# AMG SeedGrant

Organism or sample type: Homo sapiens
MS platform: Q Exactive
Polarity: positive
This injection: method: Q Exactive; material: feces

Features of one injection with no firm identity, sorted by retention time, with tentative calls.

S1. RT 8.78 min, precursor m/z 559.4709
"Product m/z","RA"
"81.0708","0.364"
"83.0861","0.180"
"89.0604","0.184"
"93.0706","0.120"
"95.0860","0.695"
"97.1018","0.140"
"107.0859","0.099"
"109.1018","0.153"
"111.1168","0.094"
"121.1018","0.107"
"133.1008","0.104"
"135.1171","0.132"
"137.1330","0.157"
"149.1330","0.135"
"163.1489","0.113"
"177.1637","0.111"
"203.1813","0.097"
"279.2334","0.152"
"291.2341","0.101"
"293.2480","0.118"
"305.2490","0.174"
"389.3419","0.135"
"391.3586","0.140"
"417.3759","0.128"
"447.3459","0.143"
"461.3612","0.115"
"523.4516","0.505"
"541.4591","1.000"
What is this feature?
Small ions: 137.1330 C10H17+, 109.1018 C8H13+, 95.0860 C7H11+, 89.0604 C4H9O2+, 83.0861 C6H11+. Often a marker: 89.0604 (polyethylene glycol unit); isomers are possible.

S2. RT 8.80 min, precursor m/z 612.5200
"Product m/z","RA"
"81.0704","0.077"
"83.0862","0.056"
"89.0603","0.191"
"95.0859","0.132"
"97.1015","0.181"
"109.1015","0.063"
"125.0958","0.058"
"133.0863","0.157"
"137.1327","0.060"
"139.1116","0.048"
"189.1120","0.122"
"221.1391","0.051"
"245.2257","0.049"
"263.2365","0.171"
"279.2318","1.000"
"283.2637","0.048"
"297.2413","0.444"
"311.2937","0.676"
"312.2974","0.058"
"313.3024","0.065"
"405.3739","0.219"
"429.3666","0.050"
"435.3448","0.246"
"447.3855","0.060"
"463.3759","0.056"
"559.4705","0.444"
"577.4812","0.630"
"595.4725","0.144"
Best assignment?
Small ions: 133.0863 C6H13O3+, 97.1015 C7H13+, 95.0859 C7H11+, 89.0603 C4H9O2+, 81.0704 C6H9+. Often a marker: 133.0863 (polyethylene glycol unit), 89.0603 (polyethylene glycol unit); isomers are possible.

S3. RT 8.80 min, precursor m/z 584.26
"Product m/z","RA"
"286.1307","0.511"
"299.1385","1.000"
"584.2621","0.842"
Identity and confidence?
No annotation.

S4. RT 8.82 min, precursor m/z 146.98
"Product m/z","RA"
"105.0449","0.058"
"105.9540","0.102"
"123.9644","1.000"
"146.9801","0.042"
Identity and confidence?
Likely magnesium adduct ion: MgC2H4N2O2Cl+. Estimated probability 0.69.

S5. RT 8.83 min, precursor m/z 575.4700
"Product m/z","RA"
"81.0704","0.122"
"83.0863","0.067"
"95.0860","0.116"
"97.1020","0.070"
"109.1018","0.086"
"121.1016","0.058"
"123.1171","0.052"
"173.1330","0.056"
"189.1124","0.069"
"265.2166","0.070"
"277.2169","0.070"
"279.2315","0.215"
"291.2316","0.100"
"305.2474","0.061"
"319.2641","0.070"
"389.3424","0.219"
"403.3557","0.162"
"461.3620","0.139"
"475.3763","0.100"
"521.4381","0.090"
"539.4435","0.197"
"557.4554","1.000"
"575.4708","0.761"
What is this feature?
Small ions: 173.1330 C13H17+, 121.1016 C9H13+, 109.1018 C8H13+, 95.0860 C7H11+, 81.0704 C6H9+.

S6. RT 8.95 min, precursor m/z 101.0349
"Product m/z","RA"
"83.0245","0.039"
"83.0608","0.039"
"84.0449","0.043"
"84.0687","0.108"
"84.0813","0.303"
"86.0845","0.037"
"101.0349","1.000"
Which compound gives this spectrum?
Small ions: 83.0245 C3H3N2O+.

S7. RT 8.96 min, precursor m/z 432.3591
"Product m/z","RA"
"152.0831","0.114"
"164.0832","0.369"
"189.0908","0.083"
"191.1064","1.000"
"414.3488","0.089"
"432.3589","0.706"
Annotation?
Unassigned.

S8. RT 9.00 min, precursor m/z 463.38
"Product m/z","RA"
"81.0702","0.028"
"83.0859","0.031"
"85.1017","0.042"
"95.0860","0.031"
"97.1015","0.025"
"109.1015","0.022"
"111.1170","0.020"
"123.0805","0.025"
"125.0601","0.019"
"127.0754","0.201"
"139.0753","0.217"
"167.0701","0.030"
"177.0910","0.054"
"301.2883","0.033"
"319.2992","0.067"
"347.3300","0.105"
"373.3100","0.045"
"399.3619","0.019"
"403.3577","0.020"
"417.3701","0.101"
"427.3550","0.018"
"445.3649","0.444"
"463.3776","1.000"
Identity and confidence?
Small ions: 127.0754 C7H11O2+, 95.0860 C7H11+, 85.1017 C6H13+, 83.0859 C6H11+, 81.0702 C6H9+.
